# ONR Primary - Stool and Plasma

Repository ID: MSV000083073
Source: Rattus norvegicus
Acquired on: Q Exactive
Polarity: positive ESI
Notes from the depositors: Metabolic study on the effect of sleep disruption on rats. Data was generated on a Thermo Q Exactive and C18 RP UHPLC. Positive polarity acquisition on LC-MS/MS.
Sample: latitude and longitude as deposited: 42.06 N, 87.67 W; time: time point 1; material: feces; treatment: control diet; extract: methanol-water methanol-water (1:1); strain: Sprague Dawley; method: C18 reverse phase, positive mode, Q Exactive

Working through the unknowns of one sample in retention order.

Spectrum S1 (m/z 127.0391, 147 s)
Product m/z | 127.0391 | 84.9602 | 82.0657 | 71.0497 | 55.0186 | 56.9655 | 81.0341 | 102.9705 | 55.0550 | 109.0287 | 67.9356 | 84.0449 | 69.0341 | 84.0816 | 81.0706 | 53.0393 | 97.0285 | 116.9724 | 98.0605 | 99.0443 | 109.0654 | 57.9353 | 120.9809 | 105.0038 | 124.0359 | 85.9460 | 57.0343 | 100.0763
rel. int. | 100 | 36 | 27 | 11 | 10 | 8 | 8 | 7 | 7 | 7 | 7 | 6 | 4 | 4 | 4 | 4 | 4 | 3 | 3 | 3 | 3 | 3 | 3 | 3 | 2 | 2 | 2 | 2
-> Mass differences fit H2O to 109.0287, CH2O2 to 81.0341, C2H2O3 to 53.0393. Low-mass fragments fit 109.0287 C6H5O2+, 99.0443 C5H7O2+, 97.0285 C5H5O2+, 81.0341 C5H5O+, 71.0497 C4H7O+, 69.0341 C4H5O+.

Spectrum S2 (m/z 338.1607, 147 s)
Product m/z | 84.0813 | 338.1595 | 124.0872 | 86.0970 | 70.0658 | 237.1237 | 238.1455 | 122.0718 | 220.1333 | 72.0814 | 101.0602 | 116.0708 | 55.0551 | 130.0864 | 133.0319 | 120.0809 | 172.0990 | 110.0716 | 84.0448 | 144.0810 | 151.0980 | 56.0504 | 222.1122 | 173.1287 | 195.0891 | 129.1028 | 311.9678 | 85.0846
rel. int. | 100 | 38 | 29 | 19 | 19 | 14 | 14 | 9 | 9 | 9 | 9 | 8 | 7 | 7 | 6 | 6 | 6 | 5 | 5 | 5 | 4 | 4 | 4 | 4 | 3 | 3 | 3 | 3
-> Low-mass fragments fit 130.0864 C6H12NO2+, 124.0872 C6H10N3+, 122.0718 C6H8N3+, 120.0809 C8H10N+, 116.0708 C5H10NO2+, 110.0716 C5H8N3+, 101.0602 C5H9O2+, 86.0970 C5H12N+, 84.0813 C5H10N+, 72.0814 C4H10N+, 70.0658 C4H8N+. Possible markers: 86.0970 (leucine or isoleucine immonium), 84.0813 (lysine or pipecolate immonium), 70.0658 (proline immonium).

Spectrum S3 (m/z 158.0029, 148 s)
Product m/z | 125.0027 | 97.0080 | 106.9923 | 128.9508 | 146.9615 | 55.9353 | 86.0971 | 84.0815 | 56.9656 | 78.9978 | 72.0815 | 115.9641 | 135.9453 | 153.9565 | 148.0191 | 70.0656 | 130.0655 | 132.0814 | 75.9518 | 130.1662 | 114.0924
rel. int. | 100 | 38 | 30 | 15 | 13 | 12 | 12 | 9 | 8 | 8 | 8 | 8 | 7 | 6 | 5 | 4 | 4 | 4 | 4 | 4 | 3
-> No confident match or formula.

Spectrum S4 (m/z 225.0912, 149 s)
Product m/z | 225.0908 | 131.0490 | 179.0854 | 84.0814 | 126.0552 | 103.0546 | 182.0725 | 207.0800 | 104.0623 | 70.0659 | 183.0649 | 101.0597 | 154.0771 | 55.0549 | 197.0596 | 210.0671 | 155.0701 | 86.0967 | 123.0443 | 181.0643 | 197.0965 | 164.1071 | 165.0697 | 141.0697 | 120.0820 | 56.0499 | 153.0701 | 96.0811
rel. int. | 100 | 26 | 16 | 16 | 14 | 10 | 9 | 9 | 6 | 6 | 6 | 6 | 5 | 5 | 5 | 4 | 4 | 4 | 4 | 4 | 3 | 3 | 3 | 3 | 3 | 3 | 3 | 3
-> Mass differences fit CO to 197.0965, C2H4 to 197.0596, CH2O2 to 179.0854, C2H4O2 to 165.0697. Low-mass fragments fit 164.1071 C10H14NO+, 141.0697 C11H9+, 103.0546 C8H7+, 101.0597 C5H9O2+, 96.0811 C6H10N+, 86.0967 C5H12N+, 84.0814 C5H10N+, 70.0659 C4H8N+, 56.0499 C3H6N+, 55.0549 C4H7+. Possible markers: 86.0967 (leucine or isoleucine immonium), 84.0814 (lysine or pipecolate immonium), 70.0659 (proline immonium).

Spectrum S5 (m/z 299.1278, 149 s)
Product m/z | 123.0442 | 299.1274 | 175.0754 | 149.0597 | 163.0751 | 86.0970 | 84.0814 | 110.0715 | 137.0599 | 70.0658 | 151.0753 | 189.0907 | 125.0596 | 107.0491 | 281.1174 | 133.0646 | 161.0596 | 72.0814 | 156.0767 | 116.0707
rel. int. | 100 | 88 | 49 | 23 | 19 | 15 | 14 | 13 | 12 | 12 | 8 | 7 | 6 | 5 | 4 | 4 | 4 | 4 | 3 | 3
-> Low-mass fragments fit 125.0596 C7H9O2+, 123.0442 C7H7O2+, 110.0715 C5H8N3+, 86.0970 C5H12N+, 84.0814 C5H10N+, 70.0658 C4H8N+. Possible markers: 86.0970 (leucine or isoleucine immonium).

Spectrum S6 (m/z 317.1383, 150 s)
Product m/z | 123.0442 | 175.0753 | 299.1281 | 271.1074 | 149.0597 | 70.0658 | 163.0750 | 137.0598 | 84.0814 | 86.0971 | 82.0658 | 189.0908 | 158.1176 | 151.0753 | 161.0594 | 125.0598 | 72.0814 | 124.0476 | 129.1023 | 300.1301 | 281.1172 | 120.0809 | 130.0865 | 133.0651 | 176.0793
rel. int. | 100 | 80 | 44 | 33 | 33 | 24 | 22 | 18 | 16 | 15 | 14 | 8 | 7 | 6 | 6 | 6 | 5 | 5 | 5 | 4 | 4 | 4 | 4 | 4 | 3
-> Mass differences fit H2O to 299.1281. Low-mass fragments fit 158.1176 C8H16NO2+, 125.0598 C7H9O2+, 123.0442 C7H7O2+, 86.0971 C5H12N+, 84.0814 C5H10N+, 82.0658 C5H8N+, 72.0814 C4H10N+, 70.0658 C4H8N+. Possible markers: 84.0814 (lysine or pipecolate immonium), 70.0658 (proline immonium).

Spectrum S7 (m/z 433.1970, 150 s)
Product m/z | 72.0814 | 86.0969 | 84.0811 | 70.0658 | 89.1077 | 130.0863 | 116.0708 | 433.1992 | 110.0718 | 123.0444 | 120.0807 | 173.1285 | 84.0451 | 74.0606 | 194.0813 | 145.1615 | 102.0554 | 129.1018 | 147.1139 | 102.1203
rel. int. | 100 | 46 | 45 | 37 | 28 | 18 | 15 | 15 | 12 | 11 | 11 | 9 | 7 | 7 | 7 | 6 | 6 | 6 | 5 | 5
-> Low-mass fragments fit 173.1285 C8H17N2O2+, 130.0863 C6H12NO2+, 123.0444 C7H7O2+, 120.0807 C8H10N+, 116.0708 C5H10NO2+, 110.0718 C5H8N3+, 102.0554 C4H8NO2+, 89.1077 C4H13N2+, 86.0969 C5H12N+, 84.0811 C5H10N+, 84.0451 C4H6NO+, 74.0606 C3H8NO+, 72.0814 C4H10N+, 70.0658 C4H8N+. Possible markers: 86.0969 (leucine or isoleucine immonium), 84.0811 (lysine or pipecolate immonium), 70.0658 (proline immonium). Tentative formulas, best first: C22H29N2O7+ (86% of fragment height).

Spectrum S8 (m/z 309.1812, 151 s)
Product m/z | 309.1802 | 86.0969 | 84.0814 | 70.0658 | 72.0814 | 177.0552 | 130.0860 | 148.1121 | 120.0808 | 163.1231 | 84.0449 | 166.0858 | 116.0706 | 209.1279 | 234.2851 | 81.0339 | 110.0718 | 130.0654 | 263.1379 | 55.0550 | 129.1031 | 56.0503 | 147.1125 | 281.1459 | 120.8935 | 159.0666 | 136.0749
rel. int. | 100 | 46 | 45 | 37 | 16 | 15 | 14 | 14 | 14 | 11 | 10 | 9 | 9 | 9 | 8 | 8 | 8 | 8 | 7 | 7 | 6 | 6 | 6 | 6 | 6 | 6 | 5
ion | C16H25N2O4+ precursor | C5H12N+ | C5H10N+ | C4H8N+ | C4H10N+ | C10H9O3+ (C6H16N2O lost) | C6H12NO2+ (C10H13NO2 lost) | C10H14N+ (C6H11NO4 lost) | C8H10N+ (C8H15NO4 lost) | C10H15N2+ (C6H10O4 lost) | C4H6NO+ | C9H12NO2+ (C7H13NO2 lost) | C5H10NO2+ (C11H15NO2 lost) | C11H17N2O2+ (C5H8O2 lost) | - | C5H5O+ | - | C9H8N+ (C7H17NO4 lost) | - | C4H7+ | C6H13N2O+ (C10H12O3 lost) | C3H6N+ | C6H15N2O2+ (C10H10O2 lost) | - | - | - | -
-> Likely formula C16H24N2O4 ([M+H]+, ion C16H25N2O4+). Confidence 0.70.

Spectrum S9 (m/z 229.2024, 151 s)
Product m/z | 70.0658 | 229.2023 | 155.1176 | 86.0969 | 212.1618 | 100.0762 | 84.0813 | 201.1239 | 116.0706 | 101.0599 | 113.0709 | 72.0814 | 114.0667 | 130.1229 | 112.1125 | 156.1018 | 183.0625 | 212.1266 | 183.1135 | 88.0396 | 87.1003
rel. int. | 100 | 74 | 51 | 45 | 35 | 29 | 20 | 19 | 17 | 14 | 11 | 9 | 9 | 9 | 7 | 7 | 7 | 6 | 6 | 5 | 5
ion | C4H8N+ (C7H17N3O lost) | C11H25N4O+ precursor | C8H15N2O+ (C3H10N2 lost) | C5H12N+ (C6H13N3O lost) | - | C5H10NO+ (C6H15N3 lost) | C5H10N+ (C6H15N3O lost) | - | - | - | C5H9N2O+ (C6H16N2 lost) | C4H10N+ (C7H15N3O lost) | C4H8N3O+ (C7H17N lost) | C7H16NO+ (C4H9N3 lost) | C7H14N+ (C4H11N3O lost) | - | - | - | - | - | -
-> Likely formula C11H24N4O ([M+H]+, ion C11H25N4O+). A better scan would help confirm this. Confidence 0.84.
Possible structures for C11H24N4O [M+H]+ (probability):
NCCCNCCCCN1CCCNC1=O (in silico) 13%
N-(3-aminopropyl)-N'-(3-isocyanatopropyl)butane-1,4-diamine, NCCCNCCCCNCCCN=C=O 3%
something else 84%

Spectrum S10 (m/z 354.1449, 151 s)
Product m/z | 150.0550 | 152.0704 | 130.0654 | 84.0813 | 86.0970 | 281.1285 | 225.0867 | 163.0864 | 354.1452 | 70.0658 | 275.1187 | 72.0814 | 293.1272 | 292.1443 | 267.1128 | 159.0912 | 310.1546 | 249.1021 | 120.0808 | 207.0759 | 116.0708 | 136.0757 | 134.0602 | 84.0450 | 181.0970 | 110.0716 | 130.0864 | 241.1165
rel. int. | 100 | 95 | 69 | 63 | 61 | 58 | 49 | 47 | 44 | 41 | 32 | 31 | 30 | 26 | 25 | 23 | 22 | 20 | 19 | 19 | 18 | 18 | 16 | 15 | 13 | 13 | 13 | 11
ion | C8H8NO2+ | C8H10NO2+ | C9H8N+ | C5H10N+ | C5H12N+ | C17H17N2O2+ (C2H3NO2 lost) | C10H13N2O4+ (C9H7N lost) | C9H11N2O+ (C10H9NO3 lost) | C19H20N3O4+ precursor | C4H8N+ | C18H15N2O+ (CH5NO3 lost) | C4H10N+ | - | C18H18N3O+ (CH2O3 lost) | C16H15N2O2+ (C3H5NO2 lost) | C10H11N2+ (C9H9NO4 lost) | C18H20N3O2+ (CO2 lost) | C16H13N2O+ (C3H7NO3 lost) | C8H10N+ | C10H11N2O3+ (C9H9NO lost) | C5H10NO2+ | C8H10NO+ | C8H8NO+ | C4H6NO+ | C9H13N2O2+ (C10H7NO2 lost) | C5H8N3+ | C6H12NO2+ | -
-> Tentatively Cc1ncc(CO)c(C2NC(C(=O)O)Cc3c2[nH]c2ccccc32)c1O (C19H19N3O4, [M+H]+). Confidence 0.52.
Possible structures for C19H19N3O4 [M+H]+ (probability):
Cc1ncc(CO)c(C2NC(C(=O)O)Cc3c2[nH]c2ccccc32)c1O 52%
something else 48%

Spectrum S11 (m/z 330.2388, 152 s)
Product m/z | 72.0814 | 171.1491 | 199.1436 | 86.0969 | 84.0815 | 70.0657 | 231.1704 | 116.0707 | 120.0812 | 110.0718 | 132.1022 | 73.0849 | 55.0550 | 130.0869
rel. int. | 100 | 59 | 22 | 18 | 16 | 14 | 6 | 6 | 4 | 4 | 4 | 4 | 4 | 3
ion | C4H10N+ | C9H19N2O+ (C7H13NO3 lost) | C10H19N2O2+ (C6H13NO2 lost) | C5H12N+ | C5H10N+ | C4H8N+ | C11H23N2O3+ (C5H9NO lost) | C5H10NO2+ | C8H10N+ | - | - | - | - | -
-> Likely formula C16H31N3O4 ([M+H]+, ion C16H32N3O4+). Confidence 0.97.
Possible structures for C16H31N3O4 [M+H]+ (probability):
Val-Val-Leu, CC(C)CC(NC(=O)C(NC(=O)C(N)C(C)C)C(C)C)C(=O)O 29%
Val-Val-Ile, CCC(C)C(NC(=O)C(NC(=O)C(N)C(C)C)C(C)C)C(=O)O 18%
something else 53%

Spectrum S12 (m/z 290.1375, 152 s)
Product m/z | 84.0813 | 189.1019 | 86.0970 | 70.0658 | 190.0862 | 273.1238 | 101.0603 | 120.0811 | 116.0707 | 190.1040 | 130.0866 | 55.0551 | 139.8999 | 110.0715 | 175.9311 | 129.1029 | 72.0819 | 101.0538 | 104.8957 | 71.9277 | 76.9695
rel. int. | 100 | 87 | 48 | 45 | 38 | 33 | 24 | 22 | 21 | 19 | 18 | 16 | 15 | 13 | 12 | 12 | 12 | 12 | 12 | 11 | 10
ion | C5H10N+ | - | C5H12N+ | C4H8N+ | C11H12NO2+ (C5H8O2 lost) | - | C5H9O2+ (C11H11NO2 lost) | C8H10N+ (C8H10O4 lost) | C5H10NO2+ (C11H10O2 lost) | - | C6H12NO2+ (C10H8O2 lost) | C4H7+ | - | - | - | - | C4H10N+ | - | - | - | -
-> Ion formula probably C16H20NO4+. Confidence 0.58.

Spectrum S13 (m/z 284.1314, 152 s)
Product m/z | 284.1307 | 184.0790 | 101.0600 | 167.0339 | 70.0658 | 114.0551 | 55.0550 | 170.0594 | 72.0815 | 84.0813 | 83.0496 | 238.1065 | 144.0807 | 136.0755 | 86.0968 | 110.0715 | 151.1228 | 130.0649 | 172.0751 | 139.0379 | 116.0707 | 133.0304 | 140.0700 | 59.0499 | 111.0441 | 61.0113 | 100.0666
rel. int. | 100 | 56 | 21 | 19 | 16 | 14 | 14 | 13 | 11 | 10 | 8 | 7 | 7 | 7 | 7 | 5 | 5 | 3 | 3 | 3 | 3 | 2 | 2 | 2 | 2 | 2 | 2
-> Low-mass fragments fit 114.0551 C5H8NO2+, 110.0715 C5H8N3+, 101.0600 C5H9O2+, 86.0968 C5H12N+, 84.0813 C5H10N+, 83.0496 C5H7O+, 70.0658 C4H8N+. Possible markers: 84.0813 (lysine or pipecolate immonium), 70.0658 (proline immonium).

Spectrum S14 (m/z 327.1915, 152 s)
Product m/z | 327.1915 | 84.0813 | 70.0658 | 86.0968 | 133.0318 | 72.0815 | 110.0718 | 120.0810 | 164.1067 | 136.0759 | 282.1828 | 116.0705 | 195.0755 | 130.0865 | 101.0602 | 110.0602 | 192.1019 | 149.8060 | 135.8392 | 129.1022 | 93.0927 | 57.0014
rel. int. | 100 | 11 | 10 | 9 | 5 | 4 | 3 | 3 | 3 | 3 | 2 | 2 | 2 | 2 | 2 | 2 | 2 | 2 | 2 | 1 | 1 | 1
ion | C16H27N2O5+ precursor | C5H10N+ | C4H8N+ | C5H12N+ | - | C4H10N+ | - | C8H10N+ | C10H14NO+ (C6H13NO4 lost) | C8H10NO+ (C8H17NO4 lost) | - | C5H10NO2+ | - | C6H12NO2+ (C10H15NO3 lost) | C5H9O2+ | C6H8NO+ | C11H14NO2+ (C5H13NO3 lost) | - | - | C6H13N2O+ (C10H14O4 lost) | - | -
-> Ion formula probably C16H27N2O5+. This ion alone may not settle the call. Confidence 0.68.

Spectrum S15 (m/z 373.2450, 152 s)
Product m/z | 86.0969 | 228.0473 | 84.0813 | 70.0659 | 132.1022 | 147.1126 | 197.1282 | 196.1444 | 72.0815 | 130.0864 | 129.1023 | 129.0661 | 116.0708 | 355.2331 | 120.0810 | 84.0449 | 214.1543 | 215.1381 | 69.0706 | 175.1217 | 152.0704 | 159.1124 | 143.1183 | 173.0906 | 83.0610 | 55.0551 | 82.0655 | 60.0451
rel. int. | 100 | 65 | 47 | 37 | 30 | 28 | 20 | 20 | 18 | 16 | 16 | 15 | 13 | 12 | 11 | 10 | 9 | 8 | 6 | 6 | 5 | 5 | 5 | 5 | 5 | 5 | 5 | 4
ion | C5H12N+ | - | C5H10N+ | C4H8N+ | C6H14NO2+ | C6H15N2O2+ | C10H17N2O2+ (C7H16N2O3 lost) | C10H18N3O+ (C7H15NO4 lost) | C4H10N+ | C6H12NO2+ | C6H13N2O+ | C5H9N2O2+ | C5H10NO2+ | - | C8H10N+ | C4H6NO+ | - | - | C5H9+ | - | C8H10NO2+ | C7H15N2O2+ | C7H15N2O+ | - | C4H7N2+ | C4H7+ | C5H8N+ | C2H6NO+
-> [M+H]+ of C17H32N4O5; a weak lead is Gln-Leu-Ile, CCC(C)C(NC(=O)C(CC(C)C)NC(=O)C(N)CCC(N)=O)C(=O)O or something close to it. Confidence 0.51.

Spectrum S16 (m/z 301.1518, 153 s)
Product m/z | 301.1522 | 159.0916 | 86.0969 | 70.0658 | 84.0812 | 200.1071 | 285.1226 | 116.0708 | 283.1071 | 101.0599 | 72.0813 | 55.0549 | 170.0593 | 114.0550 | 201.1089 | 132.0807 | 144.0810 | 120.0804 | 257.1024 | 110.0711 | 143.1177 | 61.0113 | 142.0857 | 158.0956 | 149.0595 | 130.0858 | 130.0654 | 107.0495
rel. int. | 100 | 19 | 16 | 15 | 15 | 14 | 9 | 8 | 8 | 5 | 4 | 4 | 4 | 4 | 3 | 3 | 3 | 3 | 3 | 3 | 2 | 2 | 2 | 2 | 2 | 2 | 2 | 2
ion | C15H22N2NaO3+ precursor | C10H11N2+ (C5H11NaO3 lost) | C5H12N+ | C4H8N+ | C5H10N+ | C13H14NO+ (C2H8NNaO2 lost) | - | C5H10NO2+ (C10H12NNaO lost) | - | C5H9O2+ | C4H10N+ | C4H7+ | - | C5H8NO2+ (C10H14NNaO lost) | - | C9H10N+ (C6H12NNaO3 lost) | C10H10N+ (C5H12NNaO3 lost) | C8H10N+ (C7H12NNaO3 lost) | C13H16NNaO3+• | - | C7H15N2O+ (C8H7NaO2 lost) | - | C7H12NO2+ (C8H10NNaO lost) | - | C9H9O2+ (C6H13N2NaO lost) | C6H12NO2+ (C9H10NNaO lost) | C9H8N+ (C6H14NNaO3 lost) | C7H7O+ (C8H15N2NaO2 lost)
-> Likely formula C15H22N2O3 ([M+Na]+, ion C15H22N2NaO3+). This ion alone may not settle the call. Confidence 0.84.

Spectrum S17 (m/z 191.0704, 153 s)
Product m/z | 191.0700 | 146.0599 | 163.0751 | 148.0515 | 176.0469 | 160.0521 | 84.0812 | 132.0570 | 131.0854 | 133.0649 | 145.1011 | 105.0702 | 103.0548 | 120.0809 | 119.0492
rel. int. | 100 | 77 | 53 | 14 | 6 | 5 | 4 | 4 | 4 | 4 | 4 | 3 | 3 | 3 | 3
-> [M+H-H2O]+ of C11H12O4, probably 3,4-Dimethoxycinnamic acid, COc1ccc(C=CC(=O)O)cc1OC.

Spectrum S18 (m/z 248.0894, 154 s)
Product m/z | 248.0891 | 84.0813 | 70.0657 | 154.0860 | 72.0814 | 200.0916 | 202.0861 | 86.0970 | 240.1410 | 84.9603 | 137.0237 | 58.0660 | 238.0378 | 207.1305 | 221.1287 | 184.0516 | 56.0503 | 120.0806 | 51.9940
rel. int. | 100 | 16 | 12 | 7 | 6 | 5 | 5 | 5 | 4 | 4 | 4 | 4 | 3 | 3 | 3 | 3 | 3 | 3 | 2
ion | C11H15NNaO4+ precursor | C5H10N+ (C6H5NaO4 lost) | C4H8N+ (C7H7NaO4 lost) | C8H12NO2+ (C3H3NaO2 lost) | C4H10N+ (C7H5NaO4 lost) | C9H14NO4+ (C2HNa lost) | - | C5H12N+ (C6H3NaO4 lost) | - | - | C7H5O3+ (C4H10NNaO lost) | C3H8N+ (C8H7NaO4 lost) | - | - | - | - | C3H6N+ (C8H9NaO4 lost) | C8H10N+ (C3H5NaO4 lost) | C3O+•
-> Likely formula C11H15NO4 ([M+Na]+, ion C11H15NNaO4+). A better scan would help confirm this. Confidence 0.76.
Possible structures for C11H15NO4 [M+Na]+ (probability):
Etilevodopa, CCOC(=O)C(N)Cc1ccc(O)c(O)c1 24%
COC(=O)C1=C(C)NC(C)=C(C(=O)OC)C1 3%
something else 73%

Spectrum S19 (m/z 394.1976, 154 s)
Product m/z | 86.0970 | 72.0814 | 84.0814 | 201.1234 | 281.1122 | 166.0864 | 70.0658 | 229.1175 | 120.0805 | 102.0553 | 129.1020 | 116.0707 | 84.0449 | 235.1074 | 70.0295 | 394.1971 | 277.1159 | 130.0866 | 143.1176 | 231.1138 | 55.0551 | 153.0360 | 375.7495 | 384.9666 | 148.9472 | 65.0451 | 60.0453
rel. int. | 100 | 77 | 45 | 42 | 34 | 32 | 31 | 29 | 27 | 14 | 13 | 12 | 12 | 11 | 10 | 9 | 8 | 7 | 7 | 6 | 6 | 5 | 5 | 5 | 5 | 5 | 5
ion | C5H12N+ | C4H10N+ | C5H10N+ | C9H17N2O3+ (C10H11NO3 lost) | - | C9H12NO2+ | C4H8N+ | - | C8H10N+ | C4H8NO2+ | C6H13N2O+ | C5H10NO2+ | C4H6NO+ | C12H15N2O3+ (C7H13NO3 lost) | C3H4NO+ | C19H28N3O6+ precursor | - | C6H12NO2+ | C7H15N2O+ | C13H15N2O2+ (C6H13NO4 lost) | C4H7+ | - | - | - | - | - | C2H6NO+
-> Likely formula C19H27N3O6 ([M+H]+, ion C19H28N3O6+). Confidence 0.98.
Possible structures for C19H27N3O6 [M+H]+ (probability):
Ile-Asp-Phe, CCC(C)C(N)C(=O)NC(CC(=O)O)C(=O)NC(Cc1ccccc1)C(=O)O 16%
something else 84%
